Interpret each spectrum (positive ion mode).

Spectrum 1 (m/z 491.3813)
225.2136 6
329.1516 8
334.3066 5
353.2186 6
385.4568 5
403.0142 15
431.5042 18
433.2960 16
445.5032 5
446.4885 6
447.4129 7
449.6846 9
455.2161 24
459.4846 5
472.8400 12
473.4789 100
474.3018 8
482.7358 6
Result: Ion formula probably C29H51N2O4+. This scan alone may not settle the call. Some main peaks are unassigned, so the spectrum may be mixed. It comes off at 2568 s.

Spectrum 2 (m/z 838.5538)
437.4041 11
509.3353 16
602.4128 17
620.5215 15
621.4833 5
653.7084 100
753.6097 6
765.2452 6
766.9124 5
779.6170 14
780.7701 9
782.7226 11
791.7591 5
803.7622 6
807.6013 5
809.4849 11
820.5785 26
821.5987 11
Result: Ion formula probably C46H81NO10P+. This scan alone may not settle the call. Some main peaks are unassigned, so the spectrum may be mixed. It comes off at 2570 s.

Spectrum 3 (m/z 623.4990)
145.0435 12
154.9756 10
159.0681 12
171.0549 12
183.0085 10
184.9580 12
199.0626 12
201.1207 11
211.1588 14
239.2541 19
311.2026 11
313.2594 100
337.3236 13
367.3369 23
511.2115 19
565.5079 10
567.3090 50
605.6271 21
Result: Ion formula C41H67O4+; adduct and structure open. This scan alone may not settle the call. Some main peaks are unassigned, so the spectrum may be mixed. It comes off at 2571 s.

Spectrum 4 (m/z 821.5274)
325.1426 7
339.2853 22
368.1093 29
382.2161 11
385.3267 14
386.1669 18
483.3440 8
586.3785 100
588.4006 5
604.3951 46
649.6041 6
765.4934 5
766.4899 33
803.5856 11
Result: Likely formula C46H77O10P ([M+H]+, ion C46H78O10P+). Confidence 0.74. It comes off at 2577 s.
Assigned peaks: 325.1426 C20H21O4+ | 386.1669 C29H22O+• | 586.3785 C35H55O5P+• | 766.4899 C46H71O7P+•

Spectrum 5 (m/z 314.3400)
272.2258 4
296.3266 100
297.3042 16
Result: Ion formula probably C20H44NO+. This scan alone may not settle the call. It comes off at 2578 s.

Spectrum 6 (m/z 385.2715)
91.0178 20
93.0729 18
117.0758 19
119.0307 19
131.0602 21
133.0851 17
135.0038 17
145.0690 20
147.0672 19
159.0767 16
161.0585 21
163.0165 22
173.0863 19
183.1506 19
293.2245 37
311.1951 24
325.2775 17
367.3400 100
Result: Ion formula probably C25H37O3+. Some main peaks are unassigned, so the spectrum may be mixed. It comes off at 2581 s.

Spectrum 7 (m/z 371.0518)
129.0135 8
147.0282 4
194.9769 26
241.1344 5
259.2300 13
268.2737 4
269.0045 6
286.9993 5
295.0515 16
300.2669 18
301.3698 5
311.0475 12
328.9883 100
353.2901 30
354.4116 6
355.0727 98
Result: Reads as metal adduct ion. This scan alone may not settle the call. Confidence 0.76. It comes off at 2582 s.

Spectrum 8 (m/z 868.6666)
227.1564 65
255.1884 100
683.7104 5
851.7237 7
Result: Ion formula C46H94NO13+; adduct and structure open. This scan alone may not settle the call. Some main peaks are unassigned, so the spectrum may be mixed. It comes off at 2589 s.

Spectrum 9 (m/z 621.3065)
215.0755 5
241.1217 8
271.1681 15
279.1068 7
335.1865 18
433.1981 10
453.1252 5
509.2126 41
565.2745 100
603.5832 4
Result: Ion formula C33H51O7P2+; adduct and structure open. This scan alone may not settle the call. Some main peaks are unassigned, so the spectrum may be mixed. It comes off at 2597 s.

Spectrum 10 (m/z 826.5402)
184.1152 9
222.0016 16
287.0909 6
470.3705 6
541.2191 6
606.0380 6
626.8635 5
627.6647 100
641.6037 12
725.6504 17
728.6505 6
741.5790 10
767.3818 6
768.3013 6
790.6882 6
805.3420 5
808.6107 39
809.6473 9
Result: Ion formula probably C41H81NO13P+. Another ion of the same compound would help confirm this. Some main peaks are unassigned, so the spectrum may be mixed. It comes off at 2598 s.

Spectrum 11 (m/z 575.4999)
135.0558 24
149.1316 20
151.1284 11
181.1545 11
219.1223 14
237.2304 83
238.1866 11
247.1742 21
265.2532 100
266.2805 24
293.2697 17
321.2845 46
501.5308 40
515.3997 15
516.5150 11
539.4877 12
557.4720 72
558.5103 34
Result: Ion formula probably C37H67O4+. It comes off at 2600 s.

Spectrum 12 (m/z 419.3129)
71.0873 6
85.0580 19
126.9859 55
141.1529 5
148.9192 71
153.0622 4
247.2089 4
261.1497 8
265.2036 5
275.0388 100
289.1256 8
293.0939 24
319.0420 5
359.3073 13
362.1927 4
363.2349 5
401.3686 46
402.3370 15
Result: Ion formula C26H43O4+; adduct and structure open. This scan alone may not settle the call. It comes off at 2601 s.

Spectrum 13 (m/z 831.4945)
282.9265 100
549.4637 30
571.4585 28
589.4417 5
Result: Ion formula C41H77NaO13P+; adduct and structure open. This scan alone may not settle the call. Some main peaks are unassigned, so the spectrum may be mixed. It comes off at 2607 s.

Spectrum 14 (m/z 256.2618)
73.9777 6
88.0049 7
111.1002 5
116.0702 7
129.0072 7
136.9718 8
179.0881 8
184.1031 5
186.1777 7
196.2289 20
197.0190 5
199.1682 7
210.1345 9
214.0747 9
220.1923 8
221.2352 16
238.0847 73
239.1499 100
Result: Ion formula probably C16H34NO+. Some main peaks are unassigned, so the spectrum may be mixed. It comes off at 2612 s.

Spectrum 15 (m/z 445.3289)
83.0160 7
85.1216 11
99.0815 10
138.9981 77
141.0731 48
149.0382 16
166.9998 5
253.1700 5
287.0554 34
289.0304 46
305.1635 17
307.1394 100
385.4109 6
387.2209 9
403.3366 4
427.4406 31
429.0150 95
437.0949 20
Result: Ion formula probably C28H45O4+. This scan alone may not settle the call. Some main peaks are unassigned, so the spectrum may be mixed. It comes off at 2616 s.

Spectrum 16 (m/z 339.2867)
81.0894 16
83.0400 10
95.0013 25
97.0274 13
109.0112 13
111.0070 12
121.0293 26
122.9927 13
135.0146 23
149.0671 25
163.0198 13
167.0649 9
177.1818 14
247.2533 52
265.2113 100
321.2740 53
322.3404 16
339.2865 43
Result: Ion formula probably C21H39O3+. This scan alone may not settle the call. Some main peaks are unassigned, so the spectrum may be mixed. It comes off at 2619 s.

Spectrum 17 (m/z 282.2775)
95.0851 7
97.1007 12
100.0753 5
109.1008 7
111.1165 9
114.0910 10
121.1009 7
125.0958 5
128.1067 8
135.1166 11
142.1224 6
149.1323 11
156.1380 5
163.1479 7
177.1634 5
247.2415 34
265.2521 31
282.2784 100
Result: A weak lead: FA 18:1 amide, C18H35NO, [M+H]+. Confidence 0.61. It comes off at 2620 s.
Assigned peaks: 95.0851 C7H11+ (C11H25NO lost) | 97.1007 C7H13+ (C11H23NO lost) | 100.0753 C5H10NO+ (C13H26 lost) | 109.1008 C8H13+ (C10H23NO lost) | 111.1165 C8H15+ (C10H21NO lost) | 114.0910 C6H12NO+ (C12H24 lost) | 121.1009 C9H13+ (C9H23NO lost) | 125.0958 C8H13O+ (C10H23N lost) | 128.1067 C7H14NO+ (C11H22 lost) | 135.1166 C10H15+ (C8H21NO lost) | 142.1224 C8H16NO+ (C10H20 lost) | 149.1323 C11H17+ (C7H19NO lost) | 156.1380 C9H18NO+ (C9H18 lost) | 247.2415 C18H31+ (H2O + NH3 lost) | 265.2521 C18H33O+ (NH3 lost) | 282.2784 C18H36NO+ precursor

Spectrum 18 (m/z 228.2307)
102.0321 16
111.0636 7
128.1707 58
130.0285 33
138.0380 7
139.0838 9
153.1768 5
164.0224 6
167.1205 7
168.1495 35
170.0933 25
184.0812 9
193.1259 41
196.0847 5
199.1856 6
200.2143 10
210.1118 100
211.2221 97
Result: Ion formula probably C14H30NO+. Some main peaks are unassigned, so the spectrum may be mixed. It comes off at 2625 s.

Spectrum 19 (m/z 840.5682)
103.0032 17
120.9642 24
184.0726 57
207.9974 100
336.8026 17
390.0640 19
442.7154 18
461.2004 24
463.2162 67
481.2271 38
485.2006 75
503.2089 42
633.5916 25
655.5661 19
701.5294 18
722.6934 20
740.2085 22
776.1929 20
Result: Ion formula probably C46H83NO10P+. This scan alone may not settle the call. It comes off at 2625 s.

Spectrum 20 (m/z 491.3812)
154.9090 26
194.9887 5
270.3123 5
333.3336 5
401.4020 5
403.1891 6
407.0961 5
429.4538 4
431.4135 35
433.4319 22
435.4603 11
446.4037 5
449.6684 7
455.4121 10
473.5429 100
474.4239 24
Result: Ion formula probably C29H51N2O4+. This scan alone may not settle the call. Some main peaks are unassigned, so the spectrum may be mixed. It comes off at 2630 s.

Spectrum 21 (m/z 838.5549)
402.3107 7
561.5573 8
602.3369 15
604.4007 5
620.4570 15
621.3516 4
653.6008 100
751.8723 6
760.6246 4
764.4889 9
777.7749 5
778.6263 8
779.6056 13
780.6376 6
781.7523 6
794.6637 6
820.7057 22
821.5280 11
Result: Ion formula probably C46H81NO10P+. This scan alone may not settle the call. Confidence 0.72. It comes off at 2631 s.
Assigned peaks: 402.3107 C22H45NO3P+ | 561.5573 C38H73O2+ | 620.4570 C37H65O5P+• | 621.3516 C34H54O8P+ | 821.5280 C46H78O10P+ (NH3 lost)

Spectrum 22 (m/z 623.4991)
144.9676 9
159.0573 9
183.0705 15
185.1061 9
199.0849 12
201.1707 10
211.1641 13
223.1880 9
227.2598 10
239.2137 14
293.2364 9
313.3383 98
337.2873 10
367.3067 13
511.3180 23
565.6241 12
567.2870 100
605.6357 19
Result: Ion formula C41H67O4+; adduct and structure open. This scan alone may not settle the call. Some main peaks are unassigned, so the spectrum may be mixed. It comes off at 2633 s.

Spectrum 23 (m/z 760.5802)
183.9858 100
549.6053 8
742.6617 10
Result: Ion formula C42H83NO8P+; adduct and structure open. This scan alone may not settle the call. It comes off at 2635 s.

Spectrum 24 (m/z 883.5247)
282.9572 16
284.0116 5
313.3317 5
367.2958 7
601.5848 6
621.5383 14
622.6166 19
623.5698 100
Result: Ion formula probably C47H80O13P+. This scan alone may not settle the call. It comes off at 2653 s.

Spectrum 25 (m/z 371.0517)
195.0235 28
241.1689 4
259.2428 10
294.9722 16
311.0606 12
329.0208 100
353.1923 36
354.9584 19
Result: Reads as metal adduct ion. This scan alone may not settle the call. Confidence 0.76. It comes off at 2654 s.

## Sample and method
Sample origin: Homo sapiens
Instrument: LTQ Orbitrap Velos
Study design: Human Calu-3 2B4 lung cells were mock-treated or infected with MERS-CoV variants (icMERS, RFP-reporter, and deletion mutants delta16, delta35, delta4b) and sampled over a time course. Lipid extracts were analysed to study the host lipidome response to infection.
Sample metadata: time: 3 hours; method: lipidomics, positive mode; material: Calu-3 2B4 cells; treatment: MERS-CoV delta16 mutant infection
Title: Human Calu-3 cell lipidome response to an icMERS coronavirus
